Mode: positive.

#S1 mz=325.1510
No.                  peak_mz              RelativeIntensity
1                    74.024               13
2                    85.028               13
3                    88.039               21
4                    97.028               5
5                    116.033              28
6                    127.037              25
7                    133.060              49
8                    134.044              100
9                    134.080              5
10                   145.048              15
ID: Fragments with one fitting formula: 134.080 C5H12NO3+, 116.033 C4H6NO3+, 88.039 C3H6NO2+, 85.028 C4H5O2+, 74.024 C2H4NO2+. No formula scored well. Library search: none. RT 0.3 min.

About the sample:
Source given for the study: food metagenome
MS platform: maXis
Study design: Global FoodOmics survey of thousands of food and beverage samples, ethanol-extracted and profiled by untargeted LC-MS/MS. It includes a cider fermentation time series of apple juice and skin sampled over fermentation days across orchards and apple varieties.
Extract: ethanol-water
Material: food
Method: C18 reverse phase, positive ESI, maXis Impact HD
Data set: GFOP - Food - Plate1-26;28
MassIVE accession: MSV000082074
